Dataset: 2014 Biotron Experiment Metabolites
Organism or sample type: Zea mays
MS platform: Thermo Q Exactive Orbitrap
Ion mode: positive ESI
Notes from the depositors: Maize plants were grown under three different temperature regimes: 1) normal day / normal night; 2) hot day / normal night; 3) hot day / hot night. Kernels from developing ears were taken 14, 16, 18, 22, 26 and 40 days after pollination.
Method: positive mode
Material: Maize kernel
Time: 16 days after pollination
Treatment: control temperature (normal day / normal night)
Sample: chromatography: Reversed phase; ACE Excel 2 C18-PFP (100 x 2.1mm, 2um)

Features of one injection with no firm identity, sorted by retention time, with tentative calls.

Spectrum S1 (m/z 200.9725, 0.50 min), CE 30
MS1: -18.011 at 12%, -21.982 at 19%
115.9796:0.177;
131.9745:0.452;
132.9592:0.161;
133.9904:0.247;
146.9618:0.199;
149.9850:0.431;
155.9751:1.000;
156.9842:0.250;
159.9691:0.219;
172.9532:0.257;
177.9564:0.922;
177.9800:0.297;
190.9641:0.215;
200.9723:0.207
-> Likely inorganic or metal-containing ion.

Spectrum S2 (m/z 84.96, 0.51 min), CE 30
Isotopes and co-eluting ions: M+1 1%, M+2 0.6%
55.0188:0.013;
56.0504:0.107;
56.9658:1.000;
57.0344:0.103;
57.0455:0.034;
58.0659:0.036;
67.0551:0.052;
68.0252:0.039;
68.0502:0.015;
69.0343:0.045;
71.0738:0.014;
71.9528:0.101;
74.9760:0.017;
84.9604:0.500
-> Unknown.

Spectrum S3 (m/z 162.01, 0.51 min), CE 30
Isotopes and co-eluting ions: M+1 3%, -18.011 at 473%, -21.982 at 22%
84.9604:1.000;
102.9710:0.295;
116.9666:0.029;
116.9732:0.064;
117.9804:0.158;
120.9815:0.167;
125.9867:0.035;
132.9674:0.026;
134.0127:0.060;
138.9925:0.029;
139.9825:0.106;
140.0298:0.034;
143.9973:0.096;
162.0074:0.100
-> Likely inorganic or metal-containing ion.

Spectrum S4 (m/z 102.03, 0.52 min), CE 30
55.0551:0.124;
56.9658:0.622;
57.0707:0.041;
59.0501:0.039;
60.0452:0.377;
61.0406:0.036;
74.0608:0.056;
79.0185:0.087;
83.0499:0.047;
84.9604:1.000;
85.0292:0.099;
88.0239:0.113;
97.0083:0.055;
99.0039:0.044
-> Small ions: 85.0292 C4H5O2+.

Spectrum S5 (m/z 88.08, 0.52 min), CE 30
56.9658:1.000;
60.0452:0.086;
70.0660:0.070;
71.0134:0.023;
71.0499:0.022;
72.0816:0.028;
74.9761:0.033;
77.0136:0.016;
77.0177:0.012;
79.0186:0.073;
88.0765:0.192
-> No annotation.

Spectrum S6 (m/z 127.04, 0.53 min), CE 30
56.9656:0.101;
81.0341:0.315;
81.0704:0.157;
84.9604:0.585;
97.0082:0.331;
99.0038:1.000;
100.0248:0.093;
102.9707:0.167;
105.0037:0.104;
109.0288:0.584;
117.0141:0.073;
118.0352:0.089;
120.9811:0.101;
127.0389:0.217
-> Small ions: 81.0341 C5H5O+. The spectrum may be mixed.

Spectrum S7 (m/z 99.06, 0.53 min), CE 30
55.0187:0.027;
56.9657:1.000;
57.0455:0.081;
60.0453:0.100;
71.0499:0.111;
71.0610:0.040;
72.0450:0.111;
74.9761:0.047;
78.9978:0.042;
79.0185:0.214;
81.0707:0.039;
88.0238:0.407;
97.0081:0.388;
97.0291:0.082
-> Not annotated.

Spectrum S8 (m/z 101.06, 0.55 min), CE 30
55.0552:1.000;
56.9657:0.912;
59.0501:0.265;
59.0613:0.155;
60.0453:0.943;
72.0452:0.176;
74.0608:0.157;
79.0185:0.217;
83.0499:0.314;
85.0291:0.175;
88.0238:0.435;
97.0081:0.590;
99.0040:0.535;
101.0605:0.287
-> Small ions: 85.0291 C4H5O2+, 83.0499 C5H7O+, 72.0452 C3H6NO+, 60.0453 C2H6NO+, 59.0613 C2H7N2+, 59.0501 C3H7O+, 55.0552 C4H7+. The spectrum may be mixed.

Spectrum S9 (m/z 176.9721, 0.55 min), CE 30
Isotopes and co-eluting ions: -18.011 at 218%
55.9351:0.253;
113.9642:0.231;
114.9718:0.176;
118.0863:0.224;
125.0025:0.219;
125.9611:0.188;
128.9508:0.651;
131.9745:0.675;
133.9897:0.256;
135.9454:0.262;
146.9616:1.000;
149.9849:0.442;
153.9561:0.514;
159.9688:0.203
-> Likely inorganic or metal-containing ion.

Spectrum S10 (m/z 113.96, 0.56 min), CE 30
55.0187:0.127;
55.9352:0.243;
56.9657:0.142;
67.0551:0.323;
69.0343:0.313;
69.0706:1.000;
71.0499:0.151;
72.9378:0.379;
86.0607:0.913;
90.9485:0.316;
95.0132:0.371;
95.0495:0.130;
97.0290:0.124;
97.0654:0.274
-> Not annotated.

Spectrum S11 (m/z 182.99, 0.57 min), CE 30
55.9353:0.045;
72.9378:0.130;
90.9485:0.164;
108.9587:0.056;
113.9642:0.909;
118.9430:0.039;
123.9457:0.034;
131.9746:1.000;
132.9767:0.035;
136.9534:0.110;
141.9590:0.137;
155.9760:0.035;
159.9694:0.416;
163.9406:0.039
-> Likely inorganic or metal-containing ion.

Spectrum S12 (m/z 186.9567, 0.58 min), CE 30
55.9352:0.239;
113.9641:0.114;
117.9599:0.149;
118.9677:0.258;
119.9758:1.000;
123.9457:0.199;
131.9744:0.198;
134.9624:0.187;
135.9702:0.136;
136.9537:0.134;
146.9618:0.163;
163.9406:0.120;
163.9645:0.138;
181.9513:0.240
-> Likely inorganic or metal-containing ion.

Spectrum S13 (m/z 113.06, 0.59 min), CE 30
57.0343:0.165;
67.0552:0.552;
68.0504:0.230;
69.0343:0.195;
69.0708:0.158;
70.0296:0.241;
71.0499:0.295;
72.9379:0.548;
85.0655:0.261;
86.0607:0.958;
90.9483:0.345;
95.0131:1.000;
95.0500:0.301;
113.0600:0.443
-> Small ions: 95.0500 C6H7O+, 85.0655 C5H9O+, 71.0499 C4H7O+, 70.0296 C3H4NO+, 69.0708 C5H9+, 69.0343 C4H5O+, 68.0504 C4H6N+, 67.0552 C5H7+, 57.0343 C3H5O+. The spectrum may be mixed.

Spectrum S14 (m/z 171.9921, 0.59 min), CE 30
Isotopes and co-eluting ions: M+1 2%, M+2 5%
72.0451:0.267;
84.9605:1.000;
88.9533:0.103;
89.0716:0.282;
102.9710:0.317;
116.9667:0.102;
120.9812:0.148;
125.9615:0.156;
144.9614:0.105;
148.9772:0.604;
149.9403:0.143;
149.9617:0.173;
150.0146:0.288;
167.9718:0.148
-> Likely calcium adduct ion: CaC5H5N2ONa+.

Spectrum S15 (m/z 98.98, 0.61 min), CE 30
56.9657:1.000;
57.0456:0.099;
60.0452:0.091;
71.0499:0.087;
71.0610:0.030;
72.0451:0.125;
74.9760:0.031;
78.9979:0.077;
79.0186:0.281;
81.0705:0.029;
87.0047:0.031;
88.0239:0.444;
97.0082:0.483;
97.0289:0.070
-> Unassigned.

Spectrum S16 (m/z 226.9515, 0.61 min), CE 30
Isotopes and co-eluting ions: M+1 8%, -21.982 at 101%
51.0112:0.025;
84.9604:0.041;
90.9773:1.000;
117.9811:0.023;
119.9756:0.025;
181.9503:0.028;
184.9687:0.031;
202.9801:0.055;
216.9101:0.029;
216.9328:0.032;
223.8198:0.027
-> Likely inorganic or metal-containing ion.

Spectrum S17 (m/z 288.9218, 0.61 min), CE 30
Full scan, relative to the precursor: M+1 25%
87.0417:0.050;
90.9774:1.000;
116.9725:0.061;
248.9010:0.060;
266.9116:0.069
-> Likely inorganic or metal-containing ion.

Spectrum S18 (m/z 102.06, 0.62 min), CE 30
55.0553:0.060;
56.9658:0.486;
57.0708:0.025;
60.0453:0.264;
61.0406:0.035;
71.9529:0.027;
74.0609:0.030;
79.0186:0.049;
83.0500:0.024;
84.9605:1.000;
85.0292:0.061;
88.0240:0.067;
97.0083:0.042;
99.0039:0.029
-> Not annotated.

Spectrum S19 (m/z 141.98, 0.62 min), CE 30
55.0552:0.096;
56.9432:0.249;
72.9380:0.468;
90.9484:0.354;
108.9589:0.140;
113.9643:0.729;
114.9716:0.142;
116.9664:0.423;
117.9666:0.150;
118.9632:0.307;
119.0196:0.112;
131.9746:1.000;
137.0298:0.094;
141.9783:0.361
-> Likely inorganic or metal-containing ion. The spectrum may be mixed.

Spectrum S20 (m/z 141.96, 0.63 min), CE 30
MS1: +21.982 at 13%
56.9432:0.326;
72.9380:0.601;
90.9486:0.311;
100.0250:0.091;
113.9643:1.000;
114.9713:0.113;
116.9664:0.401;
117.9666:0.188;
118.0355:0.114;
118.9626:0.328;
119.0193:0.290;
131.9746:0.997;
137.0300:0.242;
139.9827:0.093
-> Likely inorganic or metal-containing ion.

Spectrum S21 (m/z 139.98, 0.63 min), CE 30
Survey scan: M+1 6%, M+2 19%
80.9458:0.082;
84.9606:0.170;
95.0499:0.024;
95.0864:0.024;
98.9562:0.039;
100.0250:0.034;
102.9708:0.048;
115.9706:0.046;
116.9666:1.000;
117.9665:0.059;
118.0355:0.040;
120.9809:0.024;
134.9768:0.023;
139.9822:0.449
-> Likely inorganic or metal-containing ion.

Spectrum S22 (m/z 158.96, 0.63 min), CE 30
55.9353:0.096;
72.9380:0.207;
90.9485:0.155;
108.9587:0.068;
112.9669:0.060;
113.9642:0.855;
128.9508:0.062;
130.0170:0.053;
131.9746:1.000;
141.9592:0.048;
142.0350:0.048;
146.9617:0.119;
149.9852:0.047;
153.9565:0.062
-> Likely inorganic or metal-containing ion.

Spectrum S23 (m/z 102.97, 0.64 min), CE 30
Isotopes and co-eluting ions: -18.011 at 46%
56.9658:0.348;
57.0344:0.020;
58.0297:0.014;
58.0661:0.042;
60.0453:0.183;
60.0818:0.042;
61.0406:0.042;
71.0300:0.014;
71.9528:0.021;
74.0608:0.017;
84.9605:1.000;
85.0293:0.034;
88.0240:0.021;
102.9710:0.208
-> Not annotated.

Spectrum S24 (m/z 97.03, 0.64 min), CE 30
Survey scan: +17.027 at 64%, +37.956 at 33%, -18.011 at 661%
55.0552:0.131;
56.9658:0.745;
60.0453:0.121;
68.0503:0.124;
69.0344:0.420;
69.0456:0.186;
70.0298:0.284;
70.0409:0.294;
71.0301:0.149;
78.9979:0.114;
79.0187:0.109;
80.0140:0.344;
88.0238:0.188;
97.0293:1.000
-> Small ions: 79.0187 C5H3O+, 69.0344 C4H5O+.

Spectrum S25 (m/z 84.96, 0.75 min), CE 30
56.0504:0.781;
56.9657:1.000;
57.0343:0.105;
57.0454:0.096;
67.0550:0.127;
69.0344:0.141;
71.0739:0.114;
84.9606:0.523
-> No confident match or formula. The spectrum may be mixed.

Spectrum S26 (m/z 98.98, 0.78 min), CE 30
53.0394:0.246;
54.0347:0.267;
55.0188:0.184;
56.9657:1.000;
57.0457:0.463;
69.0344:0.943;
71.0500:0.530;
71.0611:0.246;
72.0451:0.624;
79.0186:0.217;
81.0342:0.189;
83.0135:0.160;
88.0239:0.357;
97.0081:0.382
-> Unknown.

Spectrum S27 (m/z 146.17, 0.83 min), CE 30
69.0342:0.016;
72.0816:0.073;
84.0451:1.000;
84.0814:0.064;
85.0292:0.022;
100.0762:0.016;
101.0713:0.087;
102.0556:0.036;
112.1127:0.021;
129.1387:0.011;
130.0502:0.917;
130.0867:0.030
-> No confident match or formula. The spectrum may be mixed.

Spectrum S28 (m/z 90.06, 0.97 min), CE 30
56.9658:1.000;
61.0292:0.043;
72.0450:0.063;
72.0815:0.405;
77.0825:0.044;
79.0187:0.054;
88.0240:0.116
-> Unknown.

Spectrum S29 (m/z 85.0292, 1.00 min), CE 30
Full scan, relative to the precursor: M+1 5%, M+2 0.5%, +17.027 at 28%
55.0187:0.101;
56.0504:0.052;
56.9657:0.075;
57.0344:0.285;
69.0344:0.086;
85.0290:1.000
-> Small ions: 69.0344 C4H5O+, 57.0344 C3H5O+, 55.0187 C3H3O+.
